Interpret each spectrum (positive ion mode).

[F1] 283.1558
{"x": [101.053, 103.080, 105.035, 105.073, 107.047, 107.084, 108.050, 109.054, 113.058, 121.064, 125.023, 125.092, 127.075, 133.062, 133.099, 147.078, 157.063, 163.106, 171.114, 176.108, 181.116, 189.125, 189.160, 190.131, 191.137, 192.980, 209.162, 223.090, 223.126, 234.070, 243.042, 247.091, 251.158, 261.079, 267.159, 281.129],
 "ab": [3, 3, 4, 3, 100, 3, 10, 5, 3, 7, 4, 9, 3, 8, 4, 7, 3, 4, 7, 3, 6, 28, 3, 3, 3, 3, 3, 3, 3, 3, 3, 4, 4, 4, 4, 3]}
Ion formula probably C15H23O5+. Eluted at 3.5 min.
Annotated peaks: 189.125: C13H17O+ | 171.114: C13H15+ | 147.078: C10H11O+ | 133.062: C9H9O+ | 121.064: C8H9O+ | 107.047: C7H7O+

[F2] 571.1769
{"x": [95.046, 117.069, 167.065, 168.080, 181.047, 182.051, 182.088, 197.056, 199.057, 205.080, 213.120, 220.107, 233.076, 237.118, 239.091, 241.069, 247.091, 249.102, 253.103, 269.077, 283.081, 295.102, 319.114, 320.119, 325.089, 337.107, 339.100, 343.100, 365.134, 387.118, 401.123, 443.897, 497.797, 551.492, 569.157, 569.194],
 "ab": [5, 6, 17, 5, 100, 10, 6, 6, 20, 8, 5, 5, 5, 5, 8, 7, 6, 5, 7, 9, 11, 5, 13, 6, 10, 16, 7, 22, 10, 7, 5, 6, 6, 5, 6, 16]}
Ion formula probably C29H31O12+. Eluted at 2.6 min.
Annotated peaks: 401.123: C21H21O8+ | 387.118: C24H19O5+ | 365.134: C22H21O5+ | 343.100: C15H19O9+ | 325.089: C15H17O8+ | 319.114: C17H19O6+ | 295.102: C11H19O9+ | 283.081: C13H15O7+ | 269.077: C16H13O4+ | 253.103: C13H17O5+ | 241.069: C11H13O6+ | 239.091: C12H15O5+ | 199.057: C9H11O5+ | 181.047: C9H9O4+ | 117.069: C9H9+
Candidates for C29H30O12 [M+H]+, with the chance of each: COc1cc(C(=O)OCC2OC(Oc3cc(O)cc(C=Cc4ccc(O)cc4)c3)C(O)C(O)C2O)cc(OC)c1O 29% | none of these 71%

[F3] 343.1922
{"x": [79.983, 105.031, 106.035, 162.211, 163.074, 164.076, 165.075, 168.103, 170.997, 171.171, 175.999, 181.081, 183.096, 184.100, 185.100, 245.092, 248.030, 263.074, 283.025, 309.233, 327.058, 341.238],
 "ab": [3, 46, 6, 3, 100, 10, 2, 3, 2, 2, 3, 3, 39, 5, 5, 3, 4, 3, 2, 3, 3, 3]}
Ion formula probably C21H27O4+. Eluted at 1.3 min.
Annotated peaks: 163.074: C10H11O2+ | 105.031: C7H5O+

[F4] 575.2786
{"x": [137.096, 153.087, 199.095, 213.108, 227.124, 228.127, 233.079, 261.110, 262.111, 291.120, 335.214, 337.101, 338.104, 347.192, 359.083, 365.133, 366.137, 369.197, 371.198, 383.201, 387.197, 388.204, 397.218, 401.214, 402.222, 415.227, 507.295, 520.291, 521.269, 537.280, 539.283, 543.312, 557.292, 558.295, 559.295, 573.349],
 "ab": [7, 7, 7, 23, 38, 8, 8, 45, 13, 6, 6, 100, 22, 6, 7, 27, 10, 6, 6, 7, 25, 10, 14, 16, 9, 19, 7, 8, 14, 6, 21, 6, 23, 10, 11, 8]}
Ion formula probably C27H39N6O8+. This spectrum alone may not be enough to confirm it. Eluted at 4.8 min.
Annotated peaks: 521.269: C24H37N6O7+ | 388.204: C17H30N3O7+ | 359.083: C17H15N2O7+ | 137.096: C9H13O+
Candidates for C27H38N6O8 [M+H]+, with the chance of each: CC(NC(=O)CNC(=O)C1CCCN1C(=O)C1CCCN1C(=O)C(N)Cc1ccccc1)C(=O)NC(CO)C(=O)O (in silico) 8% | NC(=O)CCC(NC(=O)C1CCCN1C(=O)C1CCCN1C(=O)C(N)Cc1ccccc1)C(=O)NC(CO)C(=O)O 4% | none of these 88%

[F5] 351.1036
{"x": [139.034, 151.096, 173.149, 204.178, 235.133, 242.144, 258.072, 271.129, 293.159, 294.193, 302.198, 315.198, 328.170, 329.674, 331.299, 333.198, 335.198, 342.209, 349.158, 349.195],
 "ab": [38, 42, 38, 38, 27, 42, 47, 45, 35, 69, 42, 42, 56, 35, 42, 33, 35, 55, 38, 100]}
Ion formula probably C16H16N4NaO4+. This ion alone may not settle the call. Eluted at 5.7 min.

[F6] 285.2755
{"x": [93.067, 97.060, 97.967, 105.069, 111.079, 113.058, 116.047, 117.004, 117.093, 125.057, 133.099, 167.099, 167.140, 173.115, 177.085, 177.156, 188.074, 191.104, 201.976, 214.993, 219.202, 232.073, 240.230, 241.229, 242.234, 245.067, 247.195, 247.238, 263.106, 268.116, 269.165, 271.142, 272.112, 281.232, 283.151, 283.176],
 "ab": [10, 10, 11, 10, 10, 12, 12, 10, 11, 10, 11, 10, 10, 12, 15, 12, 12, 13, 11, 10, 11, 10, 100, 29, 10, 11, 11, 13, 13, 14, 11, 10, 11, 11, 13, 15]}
Ion formula probably C18H37O2+. This scan alone may not settle the call. Eluted at 4.5 min.

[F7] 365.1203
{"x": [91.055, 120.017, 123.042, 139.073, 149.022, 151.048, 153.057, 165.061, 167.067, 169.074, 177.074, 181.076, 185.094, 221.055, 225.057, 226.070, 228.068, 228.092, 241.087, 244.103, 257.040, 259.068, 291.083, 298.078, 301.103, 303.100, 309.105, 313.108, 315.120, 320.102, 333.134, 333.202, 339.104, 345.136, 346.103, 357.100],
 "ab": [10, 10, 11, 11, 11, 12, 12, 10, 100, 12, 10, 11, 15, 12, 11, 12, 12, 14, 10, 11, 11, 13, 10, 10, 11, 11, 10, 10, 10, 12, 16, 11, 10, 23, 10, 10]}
Ion formula probably C16H22NaO8+. This ion alone may not settle the call. Eluted at 2.2 min.
Annotated peaks: 301.103: C15H18NaO5+ | 241.087: C15H13O3+ | 225.057: C7H13O8+ | 177.074: C7H13O5+ | 149.022: C8H5O3+ | 91.055: C7H7+

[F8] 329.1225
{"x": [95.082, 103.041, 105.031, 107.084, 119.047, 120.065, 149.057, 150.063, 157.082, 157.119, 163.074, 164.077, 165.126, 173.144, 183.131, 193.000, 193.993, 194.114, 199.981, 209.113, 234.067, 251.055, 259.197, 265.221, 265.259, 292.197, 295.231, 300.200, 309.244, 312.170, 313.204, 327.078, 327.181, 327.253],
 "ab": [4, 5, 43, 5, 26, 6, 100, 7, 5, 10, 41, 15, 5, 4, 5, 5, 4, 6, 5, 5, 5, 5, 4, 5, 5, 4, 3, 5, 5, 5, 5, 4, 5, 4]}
Ion formula probably C16H17N4O4+. This scan alone may not settle the call. Eluted at 5.7 min.
Annotated peaks: 251.055: C13H7N4O2+ | 234.067: C14H8N3O+ | 163.074: C10H11O2+ | 120.065: C4H10NO3+ | 107.084: C8H11+

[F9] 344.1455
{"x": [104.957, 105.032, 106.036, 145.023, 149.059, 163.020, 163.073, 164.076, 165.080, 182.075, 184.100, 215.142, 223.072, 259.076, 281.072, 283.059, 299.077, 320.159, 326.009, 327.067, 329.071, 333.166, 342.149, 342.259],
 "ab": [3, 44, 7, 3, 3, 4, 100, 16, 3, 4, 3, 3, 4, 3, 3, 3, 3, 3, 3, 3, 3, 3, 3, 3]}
Ion formula probably C19H22NO5+. This scan alone may not settle the call. Eluted at 1.8 min.
Annotated peaks: 163.073: C10H11O2+ | 105.032: C7H5O+

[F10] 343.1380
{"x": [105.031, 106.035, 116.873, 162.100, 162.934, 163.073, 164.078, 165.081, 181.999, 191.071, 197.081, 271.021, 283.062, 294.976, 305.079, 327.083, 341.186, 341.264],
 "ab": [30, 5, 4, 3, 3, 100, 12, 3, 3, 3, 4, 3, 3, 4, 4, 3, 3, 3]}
Ion formula probably C16H23O8+. This ion alone may not settle the call. Eluted at 0.8 min.
Annotated peaks: 163.073: C10H11O2+ | 105.031: C7H5O+

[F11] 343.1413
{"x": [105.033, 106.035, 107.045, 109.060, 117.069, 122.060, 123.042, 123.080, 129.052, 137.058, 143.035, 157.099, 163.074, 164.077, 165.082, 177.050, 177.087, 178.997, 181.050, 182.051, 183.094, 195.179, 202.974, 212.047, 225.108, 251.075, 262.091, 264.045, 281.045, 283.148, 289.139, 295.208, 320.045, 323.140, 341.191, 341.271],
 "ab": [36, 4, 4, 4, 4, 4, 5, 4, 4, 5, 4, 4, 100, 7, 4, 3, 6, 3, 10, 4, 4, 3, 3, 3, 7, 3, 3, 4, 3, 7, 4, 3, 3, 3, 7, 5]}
Ion formula probably C17H19N4O4+. This scan alone may not settle the call. Eluted at 2.8 min.
Annotated peaks: 177.087: C6H13N2O4+ | 163.074: C10H11O2+ | 137.058: C8H9O2+ | 122.060: C7H8NO+ | 105.033: C7H5O+

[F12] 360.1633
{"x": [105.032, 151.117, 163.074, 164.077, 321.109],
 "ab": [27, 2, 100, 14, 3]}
Ion C16H26NO8+, likely [M+NH4]+ of C16H22O8; structure open. This scan alone may not settle the call. Eluted at 0.8 min.
Annotated peaks: 163.074: C10H11O2+ | 105.032: C7H5O+

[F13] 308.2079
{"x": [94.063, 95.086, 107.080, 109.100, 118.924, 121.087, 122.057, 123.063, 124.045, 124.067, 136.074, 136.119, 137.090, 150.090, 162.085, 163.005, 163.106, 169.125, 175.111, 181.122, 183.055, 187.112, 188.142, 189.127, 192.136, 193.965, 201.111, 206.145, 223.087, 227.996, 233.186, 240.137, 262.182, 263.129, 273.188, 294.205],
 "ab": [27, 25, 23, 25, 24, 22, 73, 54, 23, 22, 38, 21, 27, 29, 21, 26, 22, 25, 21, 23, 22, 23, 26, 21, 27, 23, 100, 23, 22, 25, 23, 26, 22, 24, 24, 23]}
Ion formula probably C14H30NO6+. This scan alone may not settle the call. Eluted at 3.6 min.

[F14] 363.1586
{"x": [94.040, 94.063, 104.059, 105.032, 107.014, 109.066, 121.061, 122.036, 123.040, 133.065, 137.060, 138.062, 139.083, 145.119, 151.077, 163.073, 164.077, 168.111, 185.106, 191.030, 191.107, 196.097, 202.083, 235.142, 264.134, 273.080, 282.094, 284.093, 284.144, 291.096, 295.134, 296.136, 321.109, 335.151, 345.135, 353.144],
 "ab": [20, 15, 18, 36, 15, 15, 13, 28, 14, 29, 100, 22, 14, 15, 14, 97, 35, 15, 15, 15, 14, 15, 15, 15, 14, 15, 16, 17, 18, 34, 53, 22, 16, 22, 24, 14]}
Ion formula probably C20H24FO5+. This scan alone may not settle the call. Eluted at 2.9 min.
Annotated peaks: 321.109: C17H18FO5+ | 163.073: C10H11O2+ | 151.077: C6H12FO3+ | 109.066: C4H10FO2+ | 107.014: C3H4FO3+ | 105.032: C7H5O+

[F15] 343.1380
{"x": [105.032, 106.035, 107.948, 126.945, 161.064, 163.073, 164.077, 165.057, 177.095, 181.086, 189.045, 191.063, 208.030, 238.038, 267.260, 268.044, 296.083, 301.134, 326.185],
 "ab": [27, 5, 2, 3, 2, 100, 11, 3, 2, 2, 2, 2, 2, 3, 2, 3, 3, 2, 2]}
Ion formula probably C16H23O8+. This ion alone may not settle the call. Eluted at 1.9 min.
Annotated peaks: 163.073: C10H11O2+ | 105.032: C7H5O+

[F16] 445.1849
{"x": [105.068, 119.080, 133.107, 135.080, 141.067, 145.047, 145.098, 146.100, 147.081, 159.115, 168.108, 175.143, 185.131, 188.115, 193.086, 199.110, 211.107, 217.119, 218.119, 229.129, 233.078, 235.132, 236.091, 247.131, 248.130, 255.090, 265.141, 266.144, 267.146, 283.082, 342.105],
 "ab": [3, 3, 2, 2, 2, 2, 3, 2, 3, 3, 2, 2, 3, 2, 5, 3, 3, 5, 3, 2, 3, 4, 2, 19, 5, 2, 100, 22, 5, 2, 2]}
Ion formula probably C22H30NaO8+. This scan alone may not settle the call. Eluted at 2.5 min.
Annotated peaks: 235.132: C14H19O3+ | 193.086: C11H13O3+

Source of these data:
Sample origin: Homo sapiens
MS platform: maXis
This injection: material: skin swab
Dataset: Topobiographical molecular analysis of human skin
